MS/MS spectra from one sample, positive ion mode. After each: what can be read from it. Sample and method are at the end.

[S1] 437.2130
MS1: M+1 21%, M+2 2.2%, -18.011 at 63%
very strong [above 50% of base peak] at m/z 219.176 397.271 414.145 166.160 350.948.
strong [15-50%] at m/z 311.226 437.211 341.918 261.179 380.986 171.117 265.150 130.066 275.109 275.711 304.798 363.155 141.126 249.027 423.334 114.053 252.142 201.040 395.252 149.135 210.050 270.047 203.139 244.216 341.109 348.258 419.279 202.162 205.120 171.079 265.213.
Mass differences fit C6H8O6 to 261.179. Fragments with one fitting formula: 171.117 C13H15+, 166.160 C11H20N+, 130.066 C9H8N+. Often a marker: 130.066 (indole methylene); isomers are possible. No formula scored well. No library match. RT 7.4 min. CE 15.

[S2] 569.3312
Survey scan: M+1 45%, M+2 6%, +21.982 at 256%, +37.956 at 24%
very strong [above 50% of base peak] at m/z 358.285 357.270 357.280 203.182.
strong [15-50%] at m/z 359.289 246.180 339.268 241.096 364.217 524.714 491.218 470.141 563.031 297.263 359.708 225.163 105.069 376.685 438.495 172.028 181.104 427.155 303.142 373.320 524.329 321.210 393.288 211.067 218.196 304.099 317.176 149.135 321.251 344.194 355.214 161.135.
Best ion formula, uncertain: C30H49O10+. RT 7.4 min. CE 15.

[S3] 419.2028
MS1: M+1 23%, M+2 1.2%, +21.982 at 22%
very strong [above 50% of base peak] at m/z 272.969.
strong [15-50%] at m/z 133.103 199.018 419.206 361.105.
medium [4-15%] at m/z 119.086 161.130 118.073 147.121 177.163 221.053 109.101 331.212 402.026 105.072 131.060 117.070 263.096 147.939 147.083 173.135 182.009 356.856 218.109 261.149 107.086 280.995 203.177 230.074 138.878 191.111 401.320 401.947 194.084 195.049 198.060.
Fragments with one fitting formula: 119.086 C9H11+, 109.101 C8H13+, 107.086 C8H11+. No formula scored well. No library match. RT 7.5 min. CE 15.

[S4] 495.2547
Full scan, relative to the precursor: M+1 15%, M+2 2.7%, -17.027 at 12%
very strong [above 50% of base peak] at m/z 321.243 [C20H33O3+ loss of C4H7NaO6] 476.266.
strong [15-50%] at m/z 319.218 245.187 [C15H26NaO+] 453.096 181.012 173.093 [C10H14NaO+] 123.116 [C9H15+] 106.075 165.019 [C8H5O4+] 277.137 199.020 217.033 218.939 321.226 [C16H33O6+ loss of C8H7NaO3] 159.081 [C11H11O+] 273.022 [C8H10NaO9+] 313.276 [C19H37O3+ loss of C5H3NaO6] 449.278 270.284 331.741 322.248 358.261 454.283 364.738 372.159 427.206 319.227 260.110 130.075 183.116 258.101 392.178 423.192 323.269 344.812.
Best ion formula, uncertain: C24H40NaO9+. This ion alone may not settle the call. RT 7.5 min. CE 15.

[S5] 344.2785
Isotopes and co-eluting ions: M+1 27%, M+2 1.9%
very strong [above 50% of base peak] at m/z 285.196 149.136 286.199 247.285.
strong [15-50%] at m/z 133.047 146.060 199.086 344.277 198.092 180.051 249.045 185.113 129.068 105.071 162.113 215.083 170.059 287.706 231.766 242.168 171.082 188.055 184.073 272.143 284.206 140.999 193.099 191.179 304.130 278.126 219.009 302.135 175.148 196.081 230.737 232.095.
Best ion formula, uncertain: C19H38NO4+. This scan alone may not settle the call. Some main peaks are unassigned, so the spectrum may be mixed. RT 7.6 min. CE 15.

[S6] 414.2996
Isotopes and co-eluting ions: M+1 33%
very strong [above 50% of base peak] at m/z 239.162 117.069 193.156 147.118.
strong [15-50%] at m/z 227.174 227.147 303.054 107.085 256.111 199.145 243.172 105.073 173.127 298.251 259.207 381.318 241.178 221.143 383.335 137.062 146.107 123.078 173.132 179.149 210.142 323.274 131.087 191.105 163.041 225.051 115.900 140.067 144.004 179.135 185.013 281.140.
Best ion formula, uncertain: C26H40NO3+. This scan alone may not settle the call. Some main peaks are unassigned, so the spectrum may be mixed. RT 7.6 min. CE 15.

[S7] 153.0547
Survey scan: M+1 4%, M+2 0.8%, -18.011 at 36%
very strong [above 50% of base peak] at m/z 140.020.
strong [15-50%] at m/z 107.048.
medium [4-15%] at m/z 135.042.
Best ion formula, uncertain: C8H9O3+. Possibly formed in the source. Some main peaks are unassigned, so the spectrum may be mixed. RT 7.6 min. CE 15.

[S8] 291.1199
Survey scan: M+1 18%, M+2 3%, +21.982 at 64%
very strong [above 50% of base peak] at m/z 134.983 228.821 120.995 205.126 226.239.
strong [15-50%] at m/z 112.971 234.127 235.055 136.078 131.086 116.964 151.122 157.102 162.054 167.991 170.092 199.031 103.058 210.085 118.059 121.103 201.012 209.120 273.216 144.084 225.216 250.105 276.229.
Fragments with one fitting formula: 131.086 C10H11+. No formula scored well. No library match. RT 7.6 min. CE 15.

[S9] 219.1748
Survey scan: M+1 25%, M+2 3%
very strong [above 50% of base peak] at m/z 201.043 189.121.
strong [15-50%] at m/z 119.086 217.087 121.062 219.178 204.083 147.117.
Best ion formula, uncertain: C15H23O+. This scan alone may not settle the call. Some main peaks are unassigned, so the spectrum may be mixed. RT 7.8 min. CE 15.

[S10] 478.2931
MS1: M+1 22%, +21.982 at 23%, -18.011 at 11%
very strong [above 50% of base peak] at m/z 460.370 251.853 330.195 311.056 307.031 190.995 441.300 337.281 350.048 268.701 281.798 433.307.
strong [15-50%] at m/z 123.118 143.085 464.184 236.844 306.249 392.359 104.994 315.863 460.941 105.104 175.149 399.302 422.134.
Best ion formula, uncertain: C23H45NO7P+. This scan alone may not settle the call. Some main peaks are unassigned, so the spectrum may be mixed. RT 8.3 min. CE 15.

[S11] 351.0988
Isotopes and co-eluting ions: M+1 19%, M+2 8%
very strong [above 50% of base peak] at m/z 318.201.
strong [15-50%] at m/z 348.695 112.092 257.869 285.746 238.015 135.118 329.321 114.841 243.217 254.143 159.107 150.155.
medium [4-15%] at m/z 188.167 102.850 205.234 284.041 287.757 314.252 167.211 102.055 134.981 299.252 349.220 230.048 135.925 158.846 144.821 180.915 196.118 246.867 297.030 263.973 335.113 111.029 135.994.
Fragments with one fitting formula: 135.118 C10H15+, 102.055 C4H8NO2+. No formula scored well. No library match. RT 8.7 min. CE 15.

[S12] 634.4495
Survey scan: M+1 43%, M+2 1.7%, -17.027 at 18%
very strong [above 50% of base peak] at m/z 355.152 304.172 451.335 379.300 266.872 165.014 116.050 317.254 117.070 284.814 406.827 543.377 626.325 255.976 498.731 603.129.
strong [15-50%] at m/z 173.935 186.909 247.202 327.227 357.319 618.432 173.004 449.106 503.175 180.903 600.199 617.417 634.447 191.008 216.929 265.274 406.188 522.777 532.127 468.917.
Best ion formula, uncertain: C33H64NO10+. This scan alone may not settle the call. Some main peaks are unassigned, so the spectrum may be mixed. RT 9.1 min. CE 15.

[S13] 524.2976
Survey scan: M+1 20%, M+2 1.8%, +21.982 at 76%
very strong [above 50% of base peak] at m/z 339.287 [C21H39O3+ loss of C3H8NO6P].
medium [4-15%] at m/z 382.809 340.295 373.227 120.928 200.865 184.889 345.166 [C13H30O8P+ loss of C11H17NO] 186.911 327.717 419.889 479.096 236.024 114.895 121.103 226.017 407.302 487.336 203.040 243.046 306.273 353.890 247.241 [C18H31+] 144.107 191.178 339.841 168.003.
weak [below 4%] at m/z 185.159 259.822 135.116 237.761 343.092 508.374 166.084 352.286.
Best ion formula, uncertain: C24H47NO9P+. Class: Glycerophospholipids. RT 9.2 min. CE 15.

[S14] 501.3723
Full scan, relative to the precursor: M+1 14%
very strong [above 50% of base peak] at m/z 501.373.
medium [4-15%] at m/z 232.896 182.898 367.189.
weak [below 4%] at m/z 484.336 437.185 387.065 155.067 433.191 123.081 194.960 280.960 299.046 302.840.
Best ion formula, uncertain: C26H54NaO7+. This ion alone may not settle the call. RT 9.9 min. CE 15.

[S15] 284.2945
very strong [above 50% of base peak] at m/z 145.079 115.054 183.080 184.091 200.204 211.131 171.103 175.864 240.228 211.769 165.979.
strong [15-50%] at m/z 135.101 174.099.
Best ion formula, uncertain: C18H38NO+. This scan alone may not settle the call. Some main peaks are unassigned, so the spectrum may be mixed. The spectrum may be mixed. RT 10.2 min. CE 15.

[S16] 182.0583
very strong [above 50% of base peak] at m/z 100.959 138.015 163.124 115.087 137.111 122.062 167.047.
Best ion formula, uncertain: C7H13KNO2+. This ion alone may not settle the call. Some main peaks are unassigned, so the spectrum may be mixed. The spectrum may be mixed. RT 10.3 min. CE 15.

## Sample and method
Acquired on: Waters SYNAPT G2-S
